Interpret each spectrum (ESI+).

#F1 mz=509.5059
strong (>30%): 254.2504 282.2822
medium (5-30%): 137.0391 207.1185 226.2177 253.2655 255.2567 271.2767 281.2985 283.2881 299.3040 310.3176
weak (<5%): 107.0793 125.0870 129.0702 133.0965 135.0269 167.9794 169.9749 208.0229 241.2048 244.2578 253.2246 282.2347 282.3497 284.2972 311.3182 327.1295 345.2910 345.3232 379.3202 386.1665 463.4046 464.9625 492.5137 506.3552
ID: Ion formula C32H65N2O2+; adduct and structure open. A better scan would help confirm this. Elutes at 9.7 min.

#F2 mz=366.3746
strong (>30%): 284.2961 [C18H38NO+ (loss of C6H10)]
medium (5-30%): 285.3023 366.3756 [C24H48NO+ (precursor)]
weak (<5%): 111.9478 139.1207 174.1131 199.9672 266.2784 283.9573 286.3038 364.3478 364.3796
ID: Tentatively N-cyclohexyloctadecanamide, CCCCCCCCCCCCCCCCCC(=O)NC1CCCCC1 or a related isomer (C24H47NO, [M+H]+). Elutes at 9.7 min.
Possible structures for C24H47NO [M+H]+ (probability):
0.66 N-cyclohexyloctadecanamide, CCCCCCCCCCCCCCCCCC(=O)NC1CCCCC1
0.34 none of these

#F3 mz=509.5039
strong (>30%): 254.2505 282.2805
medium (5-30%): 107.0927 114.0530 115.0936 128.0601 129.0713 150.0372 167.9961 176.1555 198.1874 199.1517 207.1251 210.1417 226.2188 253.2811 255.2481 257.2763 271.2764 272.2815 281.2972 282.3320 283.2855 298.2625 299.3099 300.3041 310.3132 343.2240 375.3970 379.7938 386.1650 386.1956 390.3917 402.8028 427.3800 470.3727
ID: Ion formula C32H65N2O2+; adduct and structure open. A better scan would help confirm this. Much of the strong signal is not assigned to this ion. Elutes at 9.7 min.

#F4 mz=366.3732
strong (>30%): 284.2944 [C18H38NO+ (loss of C6H10)] 366.3729 [C24H48NO+ (precursor)]
medium (5-30%): 116.1067 [C6H14NO+] 166.9847 238.1633 285.2982 286.2914
weak (<5%): 97.1007 102.1054 103.0826 162.9764 225.1260 268.2601 283.1494 283.2810 285.0142 285.9219 347.1858 364.3086 364.3577
ID: Ion formula probably C24H48NO+. A better scan would help confirm this. Elutes at 9.7 min.

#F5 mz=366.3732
strong (>30%): 284.2953 [C18H38NO+ (loss of C6H10)]
medium (5-30%): 97.0997 114.1292 285.2996 366.3777
weak (<5%): 100.0729 102.0827 170.1875 199.9713 200.2063 204.1554 247.2365 283.9754 325.3204 364.3697
ID: Likely N-cyclohexyloctadecanamide, CCCCCCCCCCCCCCCCCC(=O)NC1CCCCC1 or a close isomer (C24H47NO, [M+H]+). A better scan would help confirm this. Elutes at 9.7 min.
Possible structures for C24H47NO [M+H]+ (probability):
0.73 N-cyclohexyloctadecanamide, CCCCCCCCCCCCCCCCCC(=O)NC1CCCCC1
0.27 none of these

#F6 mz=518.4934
strong (>30%): 312.3268 [C20H42NO+] 448.4518 [C30H58NO+ (loss of C4H6O)]
medium (5-30%): 95.0850 [C7H11+] 125.1507 126.1316 149.1321 [C11H17+] 182.1921 183.1919 251.0459 252.2337 [C16H30NO+] 312.2896 [C19H38NO2+] 313.3336 449.4476 450.4605 518.4922 [C34H64NO2+ (precursor)]
weak (<5%): 107.0858 [C8H11+] 150.1429 174.1411 180.0999 183.9378 191.1831 234.2261 237.2218 253.2265 285.1265 295.3186 299.0731 307.0709 311.3597 312.2193 313.2753 416.0464 436.4364 455.9581 476.4341 500.4854 [C34H62NO+ (loss of H2O)]
ID: Ion formula probably C34H64NO2+. A better scan would help confirm this. Elutes at 9.7 min.

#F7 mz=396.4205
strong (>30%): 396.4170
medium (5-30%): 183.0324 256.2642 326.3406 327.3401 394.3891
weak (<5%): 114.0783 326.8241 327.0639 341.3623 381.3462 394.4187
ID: Ion formula probably C26H54NO+. Elutes at 9.7 min.

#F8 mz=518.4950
strong (>30%): 312.3255 [C20H42NO+] 448.4547 [C30H58NO+ (loss of C4H6O)]
medium (5-30%): 105.0060 109.1030 121.0893 135.1161 [C10H15+] 163.1459 182.1890 [C12H24N+] 251.0438 252.2316 [C16H30NO+] 253.2332 313.3251 377.2030 449.4533 450.4542 500.4839 [C34H62NO+ (loss of H2O)] 518.4961 [C34H64NO2+ (precursor)]
weak (<5%): 123.0929 126.1279 133.0896 149.1154 149.1352 157.0843 184.1911 189.1658 250.1475 252.0620 298.9959 299.0679 312.3769 320.9541 322.6811 349.0156 448.5008 476.4241 515.3347
ID: Ion formula probably C34H64NO2+. A better scan would help confirm this. Elutes at 9.8 min.

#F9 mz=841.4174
strong (>30%): 163.1145 563.2270 [C32H35O9+] 619.2885 [C36H43O9+]
medium (5-30%): 107.0481 [C7H7O+] 149.0538 159.0808 [C11H11O+] 161.1000 201.0950 219.1794 231.1000 [C14H15O3+] 237.1129 [C13H17O4+] 239.0806 273.0735 [C15H13O5+] 414.2195 415.1651 416.1737 416.1991 422.2786 471.2275 [C34H31O2+] 513.2470 [C29H37O8+] 515.2768 [C33H39O5+] 563.5490 564.2281 565.2438 [C32H37O9+] 620.2971 675.3367 675.3619 [C44H51O6+ (loss of C5H10O6)] 676.3528 767.3101
weak (<5%): 148.0629 160.0843 189.0936 265.1015 [C21H13+] 293.1049 415.2588 677.3799 [C44H53O6+ (loss of C5H8O6)]
ID: Tentatively CC(C)(C)c1cc(CCC(=O)OCC(COC(=O)CCc2ccc(O)cc2)(COC(=O)CCc2ccc(O)cc2)COC(=O)CCc2ccc(O)cc2)cc(C(C)(C)C)c1O (C49H60O12, [M+H]+). Likely class: Carboxylic acids and derivatives. A better scan would help confirm this. Elutes at 9.8 min.
Possible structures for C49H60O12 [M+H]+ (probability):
0.57 CC(C)(C)c1cc(CCC(=O)OCC(COC(=O)CCc2ccc(O)cc2)(COC(=O)CCc2ccc(O)cc2)COC(=O)CCc2ccc(O)cc2)cc(C(C)(C)C)c1O
0.43 none of these

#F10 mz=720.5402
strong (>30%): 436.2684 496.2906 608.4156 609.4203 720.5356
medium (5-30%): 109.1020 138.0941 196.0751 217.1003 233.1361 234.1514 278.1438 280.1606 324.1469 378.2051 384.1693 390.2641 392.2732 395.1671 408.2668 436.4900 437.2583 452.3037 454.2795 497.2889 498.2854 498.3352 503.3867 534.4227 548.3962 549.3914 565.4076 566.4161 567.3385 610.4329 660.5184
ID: Neutral losses: C2H4O2 to 660.5184. By mass alone: 109.1020 C8H13+. Elutes at 9.9 min.

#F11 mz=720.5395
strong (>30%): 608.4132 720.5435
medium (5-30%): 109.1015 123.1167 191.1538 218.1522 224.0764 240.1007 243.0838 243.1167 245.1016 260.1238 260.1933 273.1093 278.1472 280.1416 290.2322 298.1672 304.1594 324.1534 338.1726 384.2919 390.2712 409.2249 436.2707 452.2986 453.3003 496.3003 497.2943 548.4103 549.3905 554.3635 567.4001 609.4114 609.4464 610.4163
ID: By mass alone: 123.1167 C9H15+, 109.1015 C8H13+. Elutes at 9.9 min.

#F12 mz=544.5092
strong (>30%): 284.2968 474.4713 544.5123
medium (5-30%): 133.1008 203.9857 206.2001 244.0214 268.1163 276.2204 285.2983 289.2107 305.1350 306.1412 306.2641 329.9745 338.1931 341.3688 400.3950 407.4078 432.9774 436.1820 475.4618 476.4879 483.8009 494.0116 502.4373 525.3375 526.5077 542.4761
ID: Ion formula probably C36H66NO2+. Elutes at 9.9 min.

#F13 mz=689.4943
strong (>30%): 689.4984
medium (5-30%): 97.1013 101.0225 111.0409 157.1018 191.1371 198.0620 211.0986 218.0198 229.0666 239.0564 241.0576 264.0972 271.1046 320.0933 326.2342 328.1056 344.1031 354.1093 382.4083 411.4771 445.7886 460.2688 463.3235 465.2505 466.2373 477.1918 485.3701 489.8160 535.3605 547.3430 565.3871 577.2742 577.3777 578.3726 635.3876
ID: By mass alone: 157.1018 C12H13+, 97.1013 C7H13+. Elutes at 9.9 min.

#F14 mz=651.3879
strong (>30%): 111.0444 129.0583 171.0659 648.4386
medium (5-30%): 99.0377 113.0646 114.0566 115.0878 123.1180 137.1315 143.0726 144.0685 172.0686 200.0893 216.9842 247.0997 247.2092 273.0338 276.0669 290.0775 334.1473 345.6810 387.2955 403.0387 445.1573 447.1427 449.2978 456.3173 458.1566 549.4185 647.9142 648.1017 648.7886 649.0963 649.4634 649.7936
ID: By mass alone: 123.1180 C9H15+, 115.0878 C5H11N2O+. Elutes at 10.1 min.

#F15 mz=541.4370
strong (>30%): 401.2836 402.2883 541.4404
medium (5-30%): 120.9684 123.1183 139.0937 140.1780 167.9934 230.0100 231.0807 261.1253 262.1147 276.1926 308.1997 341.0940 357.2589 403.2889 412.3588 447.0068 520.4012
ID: Ion formula probably C30H63NaO4P+. Another ion of the same compound would help confirm this. Elutes at 10.1 min.

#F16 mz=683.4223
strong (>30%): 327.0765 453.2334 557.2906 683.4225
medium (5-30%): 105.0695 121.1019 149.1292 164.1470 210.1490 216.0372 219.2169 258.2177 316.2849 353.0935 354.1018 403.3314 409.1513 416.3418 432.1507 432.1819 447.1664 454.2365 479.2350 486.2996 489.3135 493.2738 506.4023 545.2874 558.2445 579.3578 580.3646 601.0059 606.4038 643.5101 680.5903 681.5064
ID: By mass alone: 121.1019 C9H13+, 105.0695 C8H9+. Elutes at 10.1 min.

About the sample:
Species: Trachymyrmex septentrionalis fungus garden
MS platform: maXis
Extract: dichloromethane-methanol 2:1
Method: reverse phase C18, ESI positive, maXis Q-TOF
Latitude and longitude as deposited: 34.68 N, 78.60 W
Material: fungus garden
Title: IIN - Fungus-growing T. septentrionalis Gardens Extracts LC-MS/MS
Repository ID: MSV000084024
